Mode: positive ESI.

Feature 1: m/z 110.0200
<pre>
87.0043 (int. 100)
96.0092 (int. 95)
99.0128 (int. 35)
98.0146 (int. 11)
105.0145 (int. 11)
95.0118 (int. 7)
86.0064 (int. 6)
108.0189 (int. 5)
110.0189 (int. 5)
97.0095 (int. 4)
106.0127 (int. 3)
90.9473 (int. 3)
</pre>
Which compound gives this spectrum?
Likely magnesium adduct ion: MgC2H7O2Na+. A better scan would help confirm this. Estimated probability 0.78. Elutes at 14.8 min.

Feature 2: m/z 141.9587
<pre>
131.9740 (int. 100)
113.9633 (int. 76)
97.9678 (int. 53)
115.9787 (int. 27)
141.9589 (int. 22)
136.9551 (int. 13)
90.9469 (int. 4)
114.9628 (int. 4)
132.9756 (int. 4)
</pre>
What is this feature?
Likely inorganic or metal-containing ion. Estimated probability 0.80. Elutes at 14.8 min.

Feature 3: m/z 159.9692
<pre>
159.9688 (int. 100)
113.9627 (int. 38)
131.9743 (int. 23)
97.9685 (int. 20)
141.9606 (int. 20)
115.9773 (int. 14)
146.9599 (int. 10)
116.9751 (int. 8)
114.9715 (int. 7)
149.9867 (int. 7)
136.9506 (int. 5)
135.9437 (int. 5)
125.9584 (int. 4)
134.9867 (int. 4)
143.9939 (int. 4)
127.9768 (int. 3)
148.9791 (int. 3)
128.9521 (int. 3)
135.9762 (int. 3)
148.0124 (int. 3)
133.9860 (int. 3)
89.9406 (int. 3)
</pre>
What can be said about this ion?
Ion formula probably C4H2NO4S+. A better scan would help confirm this. Elutes at 14.8 min.

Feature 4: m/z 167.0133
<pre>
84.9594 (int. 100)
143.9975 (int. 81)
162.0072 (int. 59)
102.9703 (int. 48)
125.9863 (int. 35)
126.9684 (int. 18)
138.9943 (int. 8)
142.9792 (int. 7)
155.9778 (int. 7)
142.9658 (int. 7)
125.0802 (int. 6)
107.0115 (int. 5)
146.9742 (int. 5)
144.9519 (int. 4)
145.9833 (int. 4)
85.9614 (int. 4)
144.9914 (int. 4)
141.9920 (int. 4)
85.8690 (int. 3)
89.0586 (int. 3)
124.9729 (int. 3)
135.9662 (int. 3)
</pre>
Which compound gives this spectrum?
Likely inorganic or metal-containing ion. Estimated probability 0.80. Elutes at 14.9 min.

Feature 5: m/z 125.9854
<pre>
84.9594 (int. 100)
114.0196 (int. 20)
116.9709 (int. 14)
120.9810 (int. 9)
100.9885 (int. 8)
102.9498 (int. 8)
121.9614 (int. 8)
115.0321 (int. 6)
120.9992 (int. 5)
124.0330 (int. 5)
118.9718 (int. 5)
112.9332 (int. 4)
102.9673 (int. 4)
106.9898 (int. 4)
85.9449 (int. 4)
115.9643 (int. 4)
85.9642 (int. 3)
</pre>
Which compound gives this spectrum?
Likely inorganic or metal-containing ion. A better scan would help confirm this. Estimated probability 0.74. Elutes at 14.9 min.

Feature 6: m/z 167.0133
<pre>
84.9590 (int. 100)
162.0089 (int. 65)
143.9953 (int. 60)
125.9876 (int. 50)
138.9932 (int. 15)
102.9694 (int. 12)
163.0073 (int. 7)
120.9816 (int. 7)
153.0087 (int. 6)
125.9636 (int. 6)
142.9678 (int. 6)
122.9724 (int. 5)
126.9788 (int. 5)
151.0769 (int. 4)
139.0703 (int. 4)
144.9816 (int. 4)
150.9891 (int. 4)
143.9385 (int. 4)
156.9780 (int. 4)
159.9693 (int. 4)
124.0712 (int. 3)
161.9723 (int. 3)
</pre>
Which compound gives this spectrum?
Likely inorganic or metal-containing ion. Estimated probability 0.80. Elutes at 14.9 min.

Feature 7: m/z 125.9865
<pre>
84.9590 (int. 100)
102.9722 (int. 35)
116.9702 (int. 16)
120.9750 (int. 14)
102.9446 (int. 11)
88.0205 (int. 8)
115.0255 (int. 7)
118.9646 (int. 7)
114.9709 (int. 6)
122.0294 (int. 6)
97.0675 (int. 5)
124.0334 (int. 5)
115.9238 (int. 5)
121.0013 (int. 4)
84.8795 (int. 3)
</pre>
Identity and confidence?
Likely inorganic or metal-containing ion. Estimated probability 0.80. Elutes at 14.9 min.

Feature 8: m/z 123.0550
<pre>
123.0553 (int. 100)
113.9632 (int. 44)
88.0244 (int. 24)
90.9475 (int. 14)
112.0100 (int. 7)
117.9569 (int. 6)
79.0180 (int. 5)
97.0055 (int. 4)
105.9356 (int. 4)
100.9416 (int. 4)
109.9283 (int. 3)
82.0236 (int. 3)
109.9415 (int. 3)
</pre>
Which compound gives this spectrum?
Ion formula probably C6H7N2O+. A better scan would help confirm this. Elutes at 14.9 min.

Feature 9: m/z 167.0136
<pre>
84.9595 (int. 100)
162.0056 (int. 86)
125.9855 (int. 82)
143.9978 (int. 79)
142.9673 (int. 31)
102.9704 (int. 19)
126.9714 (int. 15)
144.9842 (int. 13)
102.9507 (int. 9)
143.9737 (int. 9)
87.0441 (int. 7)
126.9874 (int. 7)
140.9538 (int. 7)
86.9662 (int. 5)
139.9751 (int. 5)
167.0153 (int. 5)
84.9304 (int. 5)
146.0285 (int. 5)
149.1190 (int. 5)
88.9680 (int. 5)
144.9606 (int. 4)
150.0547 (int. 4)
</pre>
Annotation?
Likely calcium adduct ion: CaC5H7N2O2+. A better scan would help confirm this. Estimated probability 0.84. Elutes at 14.9 min.

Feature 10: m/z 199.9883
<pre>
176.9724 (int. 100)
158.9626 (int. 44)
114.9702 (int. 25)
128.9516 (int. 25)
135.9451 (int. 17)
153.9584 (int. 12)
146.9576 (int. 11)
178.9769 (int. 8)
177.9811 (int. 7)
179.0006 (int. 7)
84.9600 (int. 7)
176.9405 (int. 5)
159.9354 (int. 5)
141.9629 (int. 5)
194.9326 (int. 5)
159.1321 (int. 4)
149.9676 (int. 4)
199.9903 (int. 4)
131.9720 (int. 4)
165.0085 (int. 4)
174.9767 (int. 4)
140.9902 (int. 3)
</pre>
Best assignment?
Likely inorganic or metal-containing ion. Estimated probability 0.80. Elutes at 14.9 min.

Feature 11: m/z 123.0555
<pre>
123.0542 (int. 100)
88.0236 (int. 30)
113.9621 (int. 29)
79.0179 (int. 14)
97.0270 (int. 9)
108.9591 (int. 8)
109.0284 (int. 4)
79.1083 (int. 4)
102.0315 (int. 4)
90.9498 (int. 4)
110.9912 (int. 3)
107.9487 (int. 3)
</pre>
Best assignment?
Ion formula probably C6H7N2O+. Elutes at 14.9 min.

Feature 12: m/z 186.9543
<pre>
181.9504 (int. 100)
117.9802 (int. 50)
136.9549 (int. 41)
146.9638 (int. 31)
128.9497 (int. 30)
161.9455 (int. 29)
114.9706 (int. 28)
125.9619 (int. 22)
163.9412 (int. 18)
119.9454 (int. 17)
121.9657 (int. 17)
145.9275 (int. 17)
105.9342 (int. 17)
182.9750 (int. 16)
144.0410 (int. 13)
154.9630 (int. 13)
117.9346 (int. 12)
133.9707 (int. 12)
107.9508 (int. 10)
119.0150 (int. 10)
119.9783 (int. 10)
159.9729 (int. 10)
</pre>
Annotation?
Likely inorganic or metal-containing ion. A better scan would help confirm this. Estimated probability 0.78. Elutes at 15.0 min.

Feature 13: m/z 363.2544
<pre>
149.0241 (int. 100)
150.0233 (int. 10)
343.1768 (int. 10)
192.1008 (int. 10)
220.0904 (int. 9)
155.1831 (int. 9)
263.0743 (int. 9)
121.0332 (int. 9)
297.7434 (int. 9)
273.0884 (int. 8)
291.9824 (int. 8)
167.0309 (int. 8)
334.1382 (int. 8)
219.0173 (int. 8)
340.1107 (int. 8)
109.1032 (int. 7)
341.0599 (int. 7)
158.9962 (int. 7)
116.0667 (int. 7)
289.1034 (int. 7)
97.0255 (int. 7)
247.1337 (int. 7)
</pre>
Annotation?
[M+H]+ of C22H34O4; a weak lead is Diheptyl phthalate, CCCCCCCOC(=O)c1ccccc1C(=O)OCCCCCCC or something close to it. Class: Benzene and substituted derivatives. Estimated probability 0.52. Elutes at 15.0 min.
Peaks:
  149.0241 C8H5O3+
  247.1337 C15H19O3+
Structure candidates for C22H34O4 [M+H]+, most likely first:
  Diheptyl phthalate, CCCCCCCOC(=O)c1ccccc1C(=O)OCCCCCCC (24%)
  Diisoheptyl phthalate, CC(C)CCCCOC(=O)c1ccccc1C(=O)OCCCCC(C)C (11%)
  CCCCC(CCC)OC(=O)c1ccccc1C(=O)OCCCC(C)C (4%)
  none of these (61%)

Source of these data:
Mass spectrometer: maXis
Study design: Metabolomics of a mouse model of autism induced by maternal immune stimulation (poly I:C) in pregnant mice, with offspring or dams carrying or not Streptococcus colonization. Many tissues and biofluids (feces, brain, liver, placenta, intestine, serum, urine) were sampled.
Run type: blank
Data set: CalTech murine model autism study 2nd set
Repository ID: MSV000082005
